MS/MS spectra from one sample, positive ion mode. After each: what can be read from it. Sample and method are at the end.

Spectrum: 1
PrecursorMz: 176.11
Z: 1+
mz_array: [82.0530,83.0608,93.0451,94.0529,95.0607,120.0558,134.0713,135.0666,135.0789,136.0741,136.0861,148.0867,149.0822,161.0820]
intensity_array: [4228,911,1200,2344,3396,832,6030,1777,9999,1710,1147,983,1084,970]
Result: Unassigned. It comes off at 9.4 min.

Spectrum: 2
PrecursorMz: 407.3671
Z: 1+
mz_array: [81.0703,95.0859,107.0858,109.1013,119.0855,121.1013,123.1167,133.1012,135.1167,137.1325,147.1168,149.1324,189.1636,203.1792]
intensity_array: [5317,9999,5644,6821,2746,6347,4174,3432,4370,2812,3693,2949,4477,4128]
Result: Fragments with one fitting formula: 137.1325 C10H17+, 119.0855 C9H11+, 109.1013 C8H13+, 107.0858 C8H11+, 95.0859 C7H11+, 81.0703 C6H9+. It comes off at 9.4 min.

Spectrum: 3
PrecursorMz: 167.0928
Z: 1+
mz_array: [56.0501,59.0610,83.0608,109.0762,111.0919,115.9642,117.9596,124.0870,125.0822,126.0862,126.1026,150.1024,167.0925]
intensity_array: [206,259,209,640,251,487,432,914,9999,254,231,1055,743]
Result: Fragments with one fitting formula: 125.0822 C5H9N4+, 124.0870 C6H10N3+, 109.0762 C6H9N2+. It comes off at 9.4 min.

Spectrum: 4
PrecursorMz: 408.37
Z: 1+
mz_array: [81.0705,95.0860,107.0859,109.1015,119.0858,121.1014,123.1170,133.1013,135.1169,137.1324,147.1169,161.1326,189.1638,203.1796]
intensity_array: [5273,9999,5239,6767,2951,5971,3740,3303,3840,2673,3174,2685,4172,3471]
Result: Ion formula probably C30H47+. The selected precursor is its M+1 isotope peak. It comes off at 9.4 min.

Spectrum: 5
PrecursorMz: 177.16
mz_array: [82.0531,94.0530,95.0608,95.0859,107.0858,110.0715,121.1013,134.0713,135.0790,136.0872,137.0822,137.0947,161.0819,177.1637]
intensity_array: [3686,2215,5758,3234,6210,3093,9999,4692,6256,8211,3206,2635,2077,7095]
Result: No confident match or formula. It comes off at 9.4 min.

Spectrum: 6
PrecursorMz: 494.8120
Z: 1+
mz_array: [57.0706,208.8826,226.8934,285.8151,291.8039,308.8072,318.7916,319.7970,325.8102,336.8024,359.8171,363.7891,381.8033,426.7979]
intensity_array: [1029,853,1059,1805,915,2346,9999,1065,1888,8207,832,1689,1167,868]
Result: Reads as inorganic or metal-containing ion. It comes off at 9.4 min.

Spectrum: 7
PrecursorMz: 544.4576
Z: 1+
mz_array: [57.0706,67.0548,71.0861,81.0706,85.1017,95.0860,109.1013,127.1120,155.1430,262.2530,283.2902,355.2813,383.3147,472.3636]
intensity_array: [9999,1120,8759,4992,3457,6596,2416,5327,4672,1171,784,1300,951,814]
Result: Fragments with one fitting formula: 127.1120 C8H15O+, 109.1013 C8H13+, 95.0860 C7H11+, 85.1017 C6H13+, 81.0706 C6H9+, 71.0861 C5H11+, 67.0548 C5H7+, 57.0706 C4H9+. It comes off at 9.5 min.

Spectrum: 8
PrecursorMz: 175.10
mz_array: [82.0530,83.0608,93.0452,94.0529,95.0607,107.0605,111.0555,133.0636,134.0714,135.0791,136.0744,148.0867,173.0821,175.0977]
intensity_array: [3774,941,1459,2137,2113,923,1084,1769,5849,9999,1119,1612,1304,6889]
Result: Fragments with one fitting formula: 95.0607 C5H7N2+, 93.0452 C5H5N2+, 83.0608 C4H7N2+. It comes off at 9.5 min.

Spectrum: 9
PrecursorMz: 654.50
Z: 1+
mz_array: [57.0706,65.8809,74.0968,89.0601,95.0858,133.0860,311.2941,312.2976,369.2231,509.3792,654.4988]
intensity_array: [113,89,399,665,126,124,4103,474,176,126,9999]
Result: Fragments with one fitting formula: 89.0601 C4H9O2+, 74.0968 C4H12N+. It comes off at 9.5 min.

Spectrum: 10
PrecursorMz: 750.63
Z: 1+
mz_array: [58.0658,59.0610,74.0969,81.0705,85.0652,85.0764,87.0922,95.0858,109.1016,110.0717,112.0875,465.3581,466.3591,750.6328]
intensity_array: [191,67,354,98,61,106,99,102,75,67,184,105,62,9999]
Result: Fragments with one fitting formula: 109.1016 C8H13+, 95.0858 C7H11+, 87.0922 C4H11N2+, 85.0764 C4H9N2+, 85.0652 C5H9O+, 81.0705 C6H9+, 74.0969 C4H12N+, 59.0610 C2H7N2+, 58.0658 C3H8N+. It comes off at 9.5 min.

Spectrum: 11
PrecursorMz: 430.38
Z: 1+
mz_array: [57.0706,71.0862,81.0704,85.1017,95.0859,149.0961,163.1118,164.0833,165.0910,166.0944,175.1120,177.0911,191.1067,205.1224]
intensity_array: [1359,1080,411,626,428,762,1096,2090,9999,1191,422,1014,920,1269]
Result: Fragments with one fitting formula: 149.0961 C10H13O+, 85.1017 C6H13+, 71.0862 C5H11+, 57.0706 C4H9+. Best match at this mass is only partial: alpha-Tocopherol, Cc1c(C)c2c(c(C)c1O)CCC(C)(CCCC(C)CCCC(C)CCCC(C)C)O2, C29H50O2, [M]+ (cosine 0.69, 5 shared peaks). It comes off at 9.6 min.

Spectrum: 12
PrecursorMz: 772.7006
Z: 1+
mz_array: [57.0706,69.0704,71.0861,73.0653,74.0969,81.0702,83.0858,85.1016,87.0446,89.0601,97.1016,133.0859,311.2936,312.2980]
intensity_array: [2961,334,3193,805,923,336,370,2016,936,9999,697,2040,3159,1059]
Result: Fragments with one fitting formula: 97.1016 C7H13+, 89.0601 C4H9O2+, 87.0446 C4H7O2+, 85.1016 C6H13+, 74.0969 C4H12N+, 73.0653 C4H9O+, 71.0861 C5H11+, 57.0706 C4H9+. It comes off at 9.6 min.

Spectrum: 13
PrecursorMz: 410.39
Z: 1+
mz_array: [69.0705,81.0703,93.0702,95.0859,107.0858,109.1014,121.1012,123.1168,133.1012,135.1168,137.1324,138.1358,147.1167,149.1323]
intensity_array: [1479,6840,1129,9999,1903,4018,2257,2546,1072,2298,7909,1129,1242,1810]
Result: Fragments with one fitting formula: 137.1324 C10H17+, 109.1014 C8H13+, 107.0858 C8H11+, 95.0859 C7H11+, 93.0702 C7H9+, 81.0703 C6H9+, 69.0705 C5H9+. It comes off at 9.6 min.

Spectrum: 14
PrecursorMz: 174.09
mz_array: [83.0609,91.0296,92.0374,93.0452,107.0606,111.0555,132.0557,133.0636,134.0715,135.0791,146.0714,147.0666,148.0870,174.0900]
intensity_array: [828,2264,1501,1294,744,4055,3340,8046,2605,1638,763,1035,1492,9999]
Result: Fragments with one fitting formula: 147.0666 C7H7N4+, 146.0714 C8H8N3+, 134.0715 C7H8N3+, 132.0557 C7H6N3+, 107.0606 C6H7N2+. It comes off at 9.6 min.

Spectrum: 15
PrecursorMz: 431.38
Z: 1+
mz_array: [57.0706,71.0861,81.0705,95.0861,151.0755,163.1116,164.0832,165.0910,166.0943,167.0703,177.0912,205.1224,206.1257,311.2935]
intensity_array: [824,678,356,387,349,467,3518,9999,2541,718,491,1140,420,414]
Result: Fragments with one fitting formula: 71.0861 C5H11+, 57.0706 C4H9+. It comes off at 9.6 min.

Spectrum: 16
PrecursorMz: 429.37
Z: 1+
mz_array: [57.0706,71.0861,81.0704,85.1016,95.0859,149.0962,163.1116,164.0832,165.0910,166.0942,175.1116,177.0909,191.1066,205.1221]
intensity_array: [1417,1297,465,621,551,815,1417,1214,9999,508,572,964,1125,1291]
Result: Fragments with one fitting formula: 149.0962 C10H13O+, 95.0859 C7H11+, 85.1016 C6H13+, 71.0861 C5H11+, 57.0706 C4H9+. It comes off at 9.6 min.

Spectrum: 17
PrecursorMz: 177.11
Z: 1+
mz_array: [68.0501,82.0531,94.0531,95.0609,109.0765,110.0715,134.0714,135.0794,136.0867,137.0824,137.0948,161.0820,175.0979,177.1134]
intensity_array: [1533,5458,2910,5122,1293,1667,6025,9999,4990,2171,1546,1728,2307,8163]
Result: Fragments with one fitting formula: 110.0715 C5H8N3+, 109.0765 C6H9N2+, 95.0609 C5H7N2+, 68.0501 C4H6N+. It comes off at 9.6 min.

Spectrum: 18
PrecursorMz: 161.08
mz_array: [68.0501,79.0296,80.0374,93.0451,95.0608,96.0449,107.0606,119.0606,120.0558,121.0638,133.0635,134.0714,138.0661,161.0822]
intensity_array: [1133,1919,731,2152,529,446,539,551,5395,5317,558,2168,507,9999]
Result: Fragments with one fitting formula: 107.0606 C6H7N2+, 96.0449 C5H6NO+, 95.0608 C5H7N2+, 93.0451 C5H5N2+, 79.0296 C4H3N2+, 68.0501 C4H6N+. It comes off at 9.7 min.

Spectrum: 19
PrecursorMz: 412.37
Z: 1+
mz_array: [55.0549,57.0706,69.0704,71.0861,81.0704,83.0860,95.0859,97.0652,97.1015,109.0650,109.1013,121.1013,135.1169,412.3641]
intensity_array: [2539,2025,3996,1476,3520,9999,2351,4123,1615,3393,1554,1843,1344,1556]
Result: Fragments with one fitting formula: 109.1013 C8H13+, 109.0650 C7H9O+, 97.1015 C7H13+, 97.0652 C6H9O+, 95.0859 C7H11+, 83.0860 C6H11+, 81.0704 C6H9+, 71.0861 C5H11+, 69.0704 C5H9+, 57.0706 C4H9+, 55.0549 C4H7+. It comes off at 9.7 min.

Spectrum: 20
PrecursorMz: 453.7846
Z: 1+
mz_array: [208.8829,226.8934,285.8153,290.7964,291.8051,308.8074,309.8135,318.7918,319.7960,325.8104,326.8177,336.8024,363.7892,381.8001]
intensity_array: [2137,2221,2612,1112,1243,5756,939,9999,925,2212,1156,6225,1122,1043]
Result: Reads as inorganic or metal-containing ion. It comes off at 9.7 min.

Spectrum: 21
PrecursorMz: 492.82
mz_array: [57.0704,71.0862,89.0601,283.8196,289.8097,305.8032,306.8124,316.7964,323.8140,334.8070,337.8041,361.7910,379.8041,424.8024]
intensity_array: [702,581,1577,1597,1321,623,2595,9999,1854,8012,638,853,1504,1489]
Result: Reads as inorganic or metal-containing ion. It comes off at 9.7 min.

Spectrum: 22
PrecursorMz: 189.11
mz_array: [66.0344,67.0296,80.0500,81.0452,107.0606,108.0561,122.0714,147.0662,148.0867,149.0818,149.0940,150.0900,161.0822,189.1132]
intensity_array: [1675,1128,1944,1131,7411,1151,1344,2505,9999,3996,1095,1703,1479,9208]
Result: Fragments with one fitting formula: 122.0714 C6H8N3+, 107.0606 C6H7N2+, 81.0452 C4H5N2+, 80.0500 C5H6N+, 67.0296 C3H3N2+, 66.0344 C4H4N+. It comes off at 9.7 min.

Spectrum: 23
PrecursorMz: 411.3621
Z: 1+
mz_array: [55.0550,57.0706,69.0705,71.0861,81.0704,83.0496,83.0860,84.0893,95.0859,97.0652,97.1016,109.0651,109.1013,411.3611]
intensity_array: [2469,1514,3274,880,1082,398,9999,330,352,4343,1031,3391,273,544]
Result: Fragments with one fitting formula: 109.0651 C7H9O+, 97.1016 C7H13+, 97.0652 C6H9O+, 83.0860 C6H11+, 81.0704 C6H9+, 71.0861 C5H11+, 69.0705 C5H9+, 57.0706 C4H9+, 55.0550 C4H7+. It comes off at 9.7 min.

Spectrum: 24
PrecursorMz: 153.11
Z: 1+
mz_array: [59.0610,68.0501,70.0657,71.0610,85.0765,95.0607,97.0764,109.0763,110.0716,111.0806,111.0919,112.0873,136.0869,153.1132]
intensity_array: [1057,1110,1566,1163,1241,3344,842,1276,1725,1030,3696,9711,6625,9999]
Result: Fragments with one fitting formula: 85.0765 C4H9N2+, 71.0610 C3H7N2+, 70.0657 C4H8N+, 59.0610 C2H7N2+. It comes off at 9.7 min.

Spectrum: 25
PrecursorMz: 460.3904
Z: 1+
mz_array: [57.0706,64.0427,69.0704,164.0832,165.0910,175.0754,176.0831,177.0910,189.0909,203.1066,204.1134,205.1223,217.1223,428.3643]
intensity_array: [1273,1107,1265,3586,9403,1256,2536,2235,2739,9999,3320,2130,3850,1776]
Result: Fragments with one fitting formula: 69.0704 C5H9+, 57.0706 C4H9+. It comes off at 9.7 min.

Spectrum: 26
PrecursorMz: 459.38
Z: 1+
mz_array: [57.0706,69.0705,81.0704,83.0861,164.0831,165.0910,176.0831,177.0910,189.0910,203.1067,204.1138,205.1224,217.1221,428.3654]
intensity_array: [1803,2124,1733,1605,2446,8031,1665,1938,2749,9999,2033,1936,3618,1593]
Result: Fragments with one fitting formula: 83.0861 C6H11+, 81.0704 C6H9+, 69.0705 C5H9+, 57.0706 C4H9+. It comes off at 9.7 min.

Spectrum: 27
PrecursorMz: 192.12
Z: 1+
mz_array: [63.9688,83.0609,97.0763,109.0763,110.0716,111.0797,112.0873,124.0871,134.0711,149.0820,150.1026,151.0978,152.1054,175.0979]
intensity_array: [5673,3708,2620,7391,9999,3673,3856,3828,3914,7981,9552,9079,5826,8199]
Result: Not annotated. It comes off at 9.7 min.

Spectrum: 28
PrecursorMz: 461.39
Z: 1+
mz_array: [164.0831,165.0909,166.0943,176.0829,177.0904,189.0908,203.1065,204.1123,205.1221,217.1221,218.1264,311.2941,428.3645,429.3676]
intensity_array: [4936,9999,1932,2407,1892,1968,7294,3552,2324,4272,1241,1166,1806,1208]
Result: Not annotated. It comes off at 9.8 min.

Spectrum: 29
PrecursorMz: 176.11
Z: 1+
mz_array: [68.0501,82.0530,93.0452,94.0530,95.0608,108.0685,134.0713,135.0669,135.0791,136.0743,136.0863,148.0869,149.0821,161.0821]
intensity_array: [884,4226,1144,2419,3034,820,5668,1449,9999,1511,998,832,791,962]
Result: Unassigned. It comes off at 9.8 min.

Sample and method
Species: Euphorbiaceae
MS platform: Q-Exactive Plus
Preparation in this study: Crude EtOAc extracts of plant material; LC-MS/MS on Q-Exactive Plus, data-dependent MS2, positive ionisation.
Extract: ethyl acetate
Setting: New Caledonia
Material: plant crude extract
Method: Q-Exactive Plus, ddMS2, positive mode
Study: New Caledonian Euphorbiaceae part2
